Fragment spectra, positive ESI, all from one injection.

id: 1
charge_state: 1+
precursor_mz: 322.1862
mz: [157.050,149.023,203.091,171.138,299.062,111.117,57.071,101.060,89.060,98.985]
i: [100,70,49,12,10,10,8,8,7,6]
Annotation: Peaks explained: 203.091 C9H15O5+, 171.138 C10H19O2+, 157.050 C7H9O4+, 149.023 C8H5O3+, 111.117 C8H15+, 57.071 C4H9+. C14H28NO7+; most likely C14H24O7 as [M+NH4]+. No structure assigned. (p = 0.89). RT = 334 s.
Possible structures for C14H24O7 [M+NH4]+ (probability): CCCCOC(=O)CC(O)(CC(=O)OCC)C(=O)OCC 14%; triethyl 2-ethoxypropane-1,2,3-tricarboxylate, CCOC(=O)CC(CC(=O)OCC)(OCC)C(=O)OCC 7%; diethyl 2-(diethoxymethyl)-3-formylbutanedioate, CCOC(=O)C(C=O)C(C(=O)OCC)C(OCC)OCC 5%; other 74%

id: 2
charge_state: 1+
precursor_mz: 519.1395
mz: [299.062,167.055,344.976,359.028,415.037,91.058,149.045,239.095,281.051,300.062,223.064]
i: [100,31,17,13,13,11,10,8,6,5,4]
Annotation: Reads as siloxane background ion. (p = 0.95). RT = 336 s

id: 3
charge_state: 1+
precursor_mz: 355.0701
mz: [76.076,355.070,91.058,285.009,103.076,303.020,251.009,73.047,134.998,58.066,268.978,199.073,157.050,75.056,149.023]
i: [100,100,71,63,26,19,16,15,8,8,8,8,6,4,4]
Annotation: Fragments with one fitting formula: 103.076 C5H11O2+, 76.076 C3H10NO+. RT = 337 s

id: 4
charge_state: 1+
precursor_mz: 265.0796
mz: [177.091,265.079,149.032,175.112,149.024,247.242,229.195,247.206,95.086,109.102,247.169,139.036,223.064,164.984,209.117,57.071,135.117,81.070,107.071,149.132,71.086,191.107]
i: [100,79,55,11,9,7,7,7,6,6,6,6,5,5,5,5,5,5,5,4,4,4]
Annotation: No confident match or formula. RT = 340 s

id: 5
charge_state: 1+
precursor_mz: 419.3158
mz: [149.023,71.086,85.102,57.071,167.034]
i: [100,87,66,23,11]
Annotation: C26H43O4+; most likely C26H42O4 as [M+H]+. No structure assigned. Class: Benzene and substituted derivatives. (p = 0.99). RT = 340 s.
Possible structures for C26H42O4 [M+H]+ (probability): Diisononyl phthalate, CC(C)CCCCCCOC(=O)c1ccccc1C(=O)OCCCCCCC(C)C 30%; Bis(3,5,5-trimethylhexyl) phthalate, CC(CCOC(=O)c1ccccc1C(=O)OCCC(C)CC(C)(C)C)CC(C)(C)C 5%; bis(2,4-dimethylheptyl) benzene-1,2-dicarboxylate, CCCC(C)CC(C)COC(=O)c1ccccc1C(=O)OCC(C)CC(C)CCC 3%; other 62%

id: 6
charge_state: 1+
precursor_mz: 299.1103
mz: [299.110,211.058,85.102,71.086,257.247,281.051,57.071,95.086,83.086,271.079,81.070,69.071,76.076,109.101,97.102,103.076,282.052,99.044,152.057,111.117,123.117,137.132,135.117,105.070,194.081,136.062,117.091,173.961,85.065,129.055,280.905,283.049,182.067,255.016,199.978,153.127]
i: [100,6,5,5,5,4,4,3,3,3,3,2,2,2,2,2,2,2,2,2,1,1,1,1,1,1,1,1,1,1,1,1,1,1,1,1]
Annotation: Neutral losses: C2H4 to 271.079. Fragments: 211.058 C8H12NaO5+, 85.102 C6H13+. Likely Triethyl citrate, CCOC(=O)CC(O)(CC(=O)OCC)C(=O)OCC or a close isomer (C12H20O7, [M+Na]+). (p = 0.78). RT = 349 s.
Possible structures for C12H20O7 [M+Na]+ (probability): Triethyl citrate, CCOC(=O)CC(O)(CC(=O)OCC)C(=O)OCC 28%; other 72%

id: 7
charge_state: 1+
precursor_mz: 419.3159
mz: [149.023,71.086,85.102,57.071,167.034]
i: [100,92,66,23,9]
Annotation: Fragments: 149.023 C8H5O3+, 71.086 C5H11+. C26H43O4+; most likely C26H42O4 as [M+H]+. No structure assigned. (p = 0.99). RT = 356 s.
Possible structures for C26H42O4 [M+H]+ (probability): Diisononyl phthalate, CC(C)CCCCCCOC(=O)c1ccccc1C(=O)OCCCCCCC(C)C 30%; Bis(3,5,5-trimethylhexyl) phthalate, CC(CCOC(=O)c1ccccc1C(=O)OCCC(C)CC(C)(C)C)CC(C)(C)C 5%; bis(2,4-dimethylheptyl) benzene-1,2-dicarboxylate, CCCC(C)CC(C)COC(=O)c1ccccc1C(=O)OCC(C)CC(C)CCC 3%; other 62%

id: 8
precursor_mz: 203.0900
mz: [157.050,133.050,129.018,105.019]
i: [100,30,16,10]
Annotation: Neutral losses: C2H6O to 157.050. Fragments with one fitting formula: 105.019 C3H5O4+. RT = 359 s

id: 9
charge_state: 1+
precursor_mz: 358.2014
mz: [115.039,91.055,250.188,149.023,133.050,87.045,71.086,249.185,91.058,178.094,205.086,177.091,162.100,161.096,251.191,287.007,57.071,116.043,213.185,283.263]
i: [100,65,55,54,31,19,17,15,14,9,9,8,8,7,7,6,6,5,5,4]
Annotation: Fragment formulas: 149.023 C8H5O3+, 133.050 C5H9O4+, 115.039 C5H7O3+, 91.055 C7H7+. C21H28NO4+; most likely C21H24O4 as [M+NH4]+. No structure assigned. (p = 0.86). RT = 364 s

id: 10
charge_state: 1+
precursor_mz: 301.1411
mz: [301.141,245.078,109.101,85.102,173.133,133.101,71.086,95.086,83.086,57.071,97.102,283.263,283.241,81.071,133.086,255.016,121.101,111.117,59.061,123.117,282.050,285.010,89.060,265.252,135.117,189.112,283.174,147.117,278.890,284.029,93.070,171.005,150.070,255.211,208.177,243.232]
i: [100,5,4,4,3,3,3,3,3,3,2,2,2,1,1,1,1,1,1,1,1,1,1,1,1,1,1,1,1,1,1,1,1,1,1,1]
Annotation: Neutral losses: C4H8 to 245.078. Assigned ions: 245.078 C12H14NaO4+, 109.101 C8H13+, 85.102 C6H13+. C16H22NaO4+; most likely C16H22O4 as [M+Na]+. No structure assigned. (p = 0.80). RT = 364 s

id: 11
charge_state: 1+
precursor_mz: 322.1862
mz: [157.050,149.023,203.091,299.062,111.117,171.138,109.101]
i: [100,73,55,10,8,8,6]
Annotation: C14H28NO7+; most likely C14H24O7 as [M+NH4]+. No structure assigned. (p = 0.89). RT = 365 s.
Possible structures for C14H24O7 [M+NH4]+ (probability): CCCCOC(=O)CC(O)(CC(=O)OCC)C(=O)OCC 14%; triethyl 2-ethoxypropane-1,2,3-tricarboxylate, CCOC(=O)CC(CC(=O)OCC)(OCC)C(=O)OCC 7%; diethyl 2-(diethoxymethyl)-3-formylbutanedioate, CCOC(=O)C(C=O)C(C(=O)OCC)C(OCC)OCC 5%; other 74%

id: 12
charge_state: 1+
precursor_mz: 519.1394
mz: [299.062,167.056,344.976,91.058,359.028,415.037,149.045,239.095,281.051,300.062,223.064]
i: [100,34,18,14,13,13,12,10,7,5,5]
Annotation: Reads as siloxane background ion. (p = 0.95). RT = 367 s

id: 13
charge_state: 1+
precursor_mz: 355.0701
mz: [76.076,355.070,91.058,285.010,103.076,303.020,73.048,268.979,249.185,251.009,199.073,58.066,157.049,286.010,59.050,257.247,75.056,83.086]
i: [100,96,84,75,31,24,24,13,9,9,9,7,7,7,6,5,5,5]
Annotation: Fragments with one fitting formula: 103.076 C5H11O2+, 76.076 C3H10NO+. RT = 369 s

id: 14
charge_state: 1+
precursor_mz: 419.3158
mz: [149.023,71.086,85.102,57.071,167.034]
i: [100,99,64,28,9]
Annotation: Fragment formulas: 167.034 C8H7O4+, 149.023 C8H5O3+, 85.102 C6H13+, 71.086 C5H11+, 57.071 C4H9+. C26H43O4+; most likely C26H42O4 as [M+H]+. No structure assigned. (p = 0.99). RT = 372 s.
Possible structures for C26H42O4 [M+H]+ (probability): Diisononyl phthalate, CC(C)CCCCCCOC(=O)c1ccccc1C(=O)OCCCCCCC(C)C 30%; Bis(3,5,5-trimethylhexyl) phthalate, CC(CCOC(=O)c1ccccc1C(=O)OCCC(C)CC(C)(C)C)CC(C)(C)C 5%; bis(2,4-dimethylheptyl) benzene-1,2-dicarboxylate, CCCC(C)CC(C)COC(=O)c1ccccc1C(=O)OCC(C)CC(C)CCC 3%; other 62%

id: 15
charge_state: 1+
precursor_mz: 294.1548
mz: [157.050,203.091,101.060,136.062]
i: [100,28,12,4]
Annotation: Neutral losses: C3H9NO2 to 203.091. Fragments: 203.091 C9H15O5+, 157.050 C7H9O4+, 101.060 C5H9O2+. Likely Triethyl citrate, CCOC(=O)CC(O)(CC(=O)OCC)C(=O)OCC or a close isomer (C12H20O7, [M+NH4]+). (p = 0.88). RT = 376 s.
Possible structures for C12H20O7 [M+NH4]+ (probability): Triethyl citrate, CCOC(=O)CC(O)(CC(=O)OCC)C(=O)OCC 43%; other 57%

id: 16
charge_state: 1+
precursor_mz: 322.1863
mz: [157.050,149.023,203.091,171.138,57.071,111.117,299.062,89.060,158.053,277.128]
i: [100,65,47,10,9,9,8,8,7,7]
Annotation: C14H28NO7+; most likely C14H24O7 as [M+NH4]+. No structure assigned. (p = 0.89). RT = 380 s.
Possible structures for C14H24O7 [M+NH4]+ (probability): CCCCOC(=O)CC(O)(CC(=O)OCC)C(=O)OCC 14%; triethyl 2-ethoxypropane-1,2,3-tricarboxylate, CCOC(=O)CC(CC(=O)OCC)(OCC)C(=O)OCC 7%; diethyl 2-(diethoxymethyl)-3-formylbutanedioate, CCOC(=O)C(C=O)C(C(=O)OCC)C(OCC)OCC 5%; other 74%

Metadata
Source: Aspergillus nidulans
Instrument: Q Exactive
Preparation in this study: Organic solvent extracts of fungal cultures analysed by LC-MS/MS on a Q Exactive.
Run details: extract: organic solvent extract; strain: FGSC A4; genotype: rpdA knockdown
Dataset: Effect of HDAC inhibition on metabolome of Aspergillus nidulans and discovery of many aspercryptins
Keywords: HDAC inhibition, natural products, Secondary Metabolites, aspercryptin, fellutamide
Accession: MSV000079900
